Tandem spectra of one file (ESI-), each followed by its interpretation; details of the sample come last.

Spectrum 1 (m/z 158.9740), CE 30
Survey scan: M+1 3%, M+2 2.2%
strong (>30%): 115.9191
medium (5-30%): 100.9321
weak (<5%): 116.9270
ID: Likely inorganic or metal-containing ion. It comes off at 11.5 min.

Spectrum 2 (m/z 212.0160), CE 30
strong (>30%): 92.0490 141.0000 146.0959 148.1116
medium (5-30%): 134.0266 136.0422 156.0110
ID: No confident match or formula. The spectrum may be mixed. It comes off at 11.5 min.

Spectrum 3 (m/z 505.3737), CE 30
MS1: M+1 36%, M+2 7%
strong (>30%): 445.3522 [C25H49O6- loss of C2H4O2]
medium (5-30%): 176.9866 201.1677 331.2654
weak (<5%): 258.9910
ID: Ion formula probably C27H53O8-. A better scan would help confirm this. It comes off at 11.5 min.

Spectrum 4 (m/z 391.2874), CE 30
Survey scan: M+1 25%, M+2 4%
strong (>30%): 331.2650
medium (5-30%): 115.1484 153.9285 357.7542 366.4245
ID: Ion formula probably C24H39O4-. It comes off at 11.5 min.

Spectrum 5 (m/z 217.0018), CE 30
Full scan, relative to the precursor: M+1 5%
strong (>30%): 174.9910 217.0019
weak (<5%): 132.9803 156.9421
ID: Candidate ion formulas, none certain: C6H6N2O5P- (score 0.12, explains 76%). It comes off at 11.5 min.

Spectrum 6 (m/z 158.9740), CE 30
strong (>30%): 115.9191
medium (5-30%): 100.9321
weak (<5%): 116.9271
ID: Likely inorganic or metal-containing ion. It comes off at 11.5 min.

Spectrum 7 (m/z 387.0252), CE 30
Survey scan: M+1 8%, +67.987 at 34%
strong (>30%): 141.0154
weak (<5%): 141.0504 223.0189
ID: Probably not a sample metabolite as such: salt cluster ion, C10H15O10Na4-. It comes off at 11.5 min.

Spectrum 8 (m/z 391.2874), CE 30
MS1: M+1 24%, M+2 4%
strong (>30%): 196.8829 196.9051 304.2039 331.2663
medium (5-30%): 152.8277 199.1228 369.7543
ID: Ion formula probably C24H39O4-. A better scan would help confirm this. It comes off at 11.5 min.

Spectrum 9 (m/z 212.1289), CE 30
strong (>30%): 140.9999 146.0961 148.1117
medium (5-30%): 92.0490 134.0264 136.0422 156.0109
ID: Losses from the precursor: CH2O2 + H2O to 148.1117. The spectrum may be mixed. It comes off at 11.5 min.

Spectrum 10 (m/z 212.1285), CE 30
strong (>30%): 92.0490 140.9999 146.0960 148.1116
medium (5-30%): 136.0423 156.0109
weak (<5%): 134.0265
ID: Losses from the precursor: CH2O2 + H2O to 148.1116. The spectrum may be mixed. It comes off at 11.5 min.

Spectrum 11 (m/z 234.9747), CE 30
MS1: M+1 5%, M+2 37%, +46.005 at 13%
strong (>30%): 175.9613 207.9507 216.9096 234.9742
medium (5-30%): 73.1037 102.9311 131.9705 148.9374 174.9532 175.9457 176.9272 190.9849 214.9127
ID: Likely inorganic or metal-containing ion. It comes off at 11.5 min.

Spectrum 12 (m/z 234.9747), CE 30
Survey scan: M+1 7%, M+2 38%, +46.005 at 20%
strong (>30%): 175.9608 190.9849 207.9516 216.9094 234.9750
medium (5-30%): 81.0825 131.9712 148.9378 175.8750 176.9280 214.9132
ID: Likely inorganic or metal-containing ion. It comes off at 11.5 min.

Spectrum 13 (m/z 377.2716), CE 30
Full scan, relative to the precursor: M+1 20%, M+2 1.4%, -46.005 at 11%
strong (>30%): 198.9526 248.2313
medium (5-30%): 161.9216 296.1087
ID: Ion formula probably C23H37O4-. Much of the strong signal is not assigned to this ion. It comes off at 11.5 min.

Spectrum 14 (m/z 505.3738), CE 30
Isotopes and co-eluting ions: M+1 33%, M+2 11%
strong (>30%): 445.3527 [C25H49O6- loss of C2H4O2]
medium (5-30%): 176.9870 199.0696 331.2674
ID: Ion formula probably C27H53O8-. A better scan would help confirm this. It comes off at 11.5 min.

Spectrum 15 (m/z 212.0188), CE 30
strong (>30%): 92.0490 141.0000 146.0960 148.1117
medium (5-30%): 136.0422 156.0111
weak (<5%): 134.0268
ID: Unassigned. The spectrum may be mixed. It comes off at 11.5 min.

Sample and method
Source: Homo sapiens
Mass spectrometer: Thermo Q Exactive Plus Orbitrap
Method: CSH, negative mode
Time: time point 20
Material: jejunum lumen supernatant
Sample: factor: Time point 20
Title: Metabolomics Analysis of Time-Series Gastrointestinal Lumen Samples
